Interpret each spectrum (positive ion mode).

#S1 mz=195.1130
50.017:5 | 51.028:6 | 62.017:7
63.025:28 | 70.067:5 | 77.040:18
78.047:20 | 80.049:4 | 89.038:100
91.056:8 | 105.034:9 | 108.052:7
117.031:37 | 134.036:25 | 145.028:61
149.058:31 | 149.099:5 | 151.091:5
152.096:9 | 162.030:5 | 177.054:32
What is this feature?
Tentative composition C10H15N2O2+. Possibly formed in the source. Elutes at 9.9 min.

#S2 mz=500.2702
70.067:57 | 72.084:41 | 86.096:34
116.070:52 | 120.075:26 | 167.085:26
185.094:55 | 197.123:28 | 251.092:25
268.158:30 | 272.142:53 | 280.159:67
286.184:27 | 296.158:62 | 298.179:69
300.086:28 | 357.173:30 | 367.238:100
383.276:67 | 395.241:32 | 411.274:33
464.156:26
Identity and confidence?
Tentative composition C22H38N5O8+. This spectrum alone may not be enough to confirm it. Elutes at 9.8 min.
Assigned peaks: 86.096 = C5H12N+; 116.070 = C5H10NO2+; 167.085 = C13H11+; 185.094 = C11H11N3+•; 272.142 = C20H18N+; 298.179 = C19H24NO2+; 300.086 = C13H16O8+•; 383.276 = C20H37N3O4+•; 395.241 = C17H35N2O8+; 411.274 = C21H37N3O5+•

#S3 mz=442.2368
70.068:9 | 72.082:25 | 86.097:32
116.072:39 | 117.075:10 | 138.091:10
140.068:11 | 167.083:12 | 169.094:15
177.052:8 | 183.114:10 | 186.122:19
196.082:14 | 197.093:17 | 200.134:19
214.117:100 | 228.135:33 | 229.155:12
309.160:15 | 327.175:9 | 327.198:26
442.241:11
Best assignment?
Composition C20H33N4O7+; not identified further. What was isolated is the M+1 isotope of that ion. Elutes at 9.8 min.

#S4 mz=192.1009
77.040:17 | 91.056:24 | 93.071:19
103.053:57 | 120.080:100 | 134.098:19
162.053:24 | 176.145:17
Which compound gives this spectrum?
Tentative composition C11H14NO2+. This spectrum alone may not be enough to confirm it. Elutes at 9.8 min.
Assigned peaks: 103.053 = C8H7+ (loss of C3H7NO2); 120.080 = C8H10N+ (loss of C3H4O2)

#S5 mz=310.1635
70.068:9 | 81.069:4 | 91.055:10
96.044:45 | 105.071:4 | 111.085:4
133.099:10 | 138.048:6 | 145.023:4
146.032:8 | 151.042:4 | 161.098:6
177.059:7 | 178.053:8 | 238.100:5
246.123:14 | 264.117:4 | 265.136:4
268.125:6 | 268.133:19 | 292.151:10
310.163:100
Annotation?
Small ions: 105.071 C8H9+, 91.055 C7H7+. No formula scored well. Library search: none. Elutes at 9.9 min.

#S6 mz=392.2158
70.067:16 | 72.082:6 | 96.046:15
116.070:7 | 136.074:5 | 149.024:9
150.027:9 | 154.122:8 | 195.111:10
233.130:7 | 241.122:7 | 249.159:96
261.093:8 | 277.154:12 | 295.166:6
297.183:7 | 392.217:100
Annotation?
Ion C20H30N3O5+, likely [M+H]+ of C20H29N3O5; structure open. Class: Carboxylic acids and derivatives. Elutes at 9.8 min.
Assigned peaks: 116.070 = C5H10NO2+; 149.024 = C8H5O3+; 233.130 = C13H17N2O2+; 241.122 = C16H17O2+; 249.159 = C14H21N2O2+; 277.154 = C15H21N2O3+; 295.166 = C15H23N2O4+ (loss of C5H7NO); 297.183 = C15H25N2O4+ (loss of C5H5NO); 392.217 = C20H30N3O5+ (precursor)

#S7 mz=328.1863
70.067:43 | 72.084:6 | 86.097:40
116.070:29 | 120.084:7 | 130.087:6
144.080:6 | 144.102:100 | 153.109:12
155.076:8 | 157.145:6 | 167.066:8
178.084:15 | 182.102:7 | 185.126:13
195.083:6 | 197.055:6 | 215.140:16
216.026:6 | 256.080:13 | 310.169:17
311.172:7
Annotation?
Small ions: 144.102 C7H14NO2+, 144.080 C10H10N+, 130.087 C6H12NO2+, 116.070 C5H10NO2+, 86.097 C5H12N+. No formula scored well. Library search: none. Elutes at 9.8 min.

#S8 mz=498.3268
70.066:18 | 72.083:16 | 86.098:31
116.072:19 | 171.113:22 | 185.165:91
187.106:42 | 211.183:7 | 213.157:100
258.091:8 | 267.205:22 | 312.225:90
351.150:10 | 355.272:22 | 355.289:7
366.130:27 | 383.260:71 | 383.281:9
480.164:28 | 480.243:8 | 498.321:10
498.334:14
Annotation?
Ion C24H44N5O6+, likely [M+H]+ of C24H43N5O6; structure open. Class: Polypeptides. Elutes at 9.8 min.
Assigned peaks: 70.066 = C4H8N+; 86.098 = C5H12N+; 171.113 = C8H15N2O2+; 185.165 = C10H21N2O+; 258.091 = C18H12NO+; 312.225 = C11H30N5O5+; 498.334 = C24H44N5O6+ (precursor)

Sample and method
Source given for the study: vinegar
Mass spectrometer: Agilent 5977B,  TripleTOF5600
Sample metadata: material: commercial vinegar
Data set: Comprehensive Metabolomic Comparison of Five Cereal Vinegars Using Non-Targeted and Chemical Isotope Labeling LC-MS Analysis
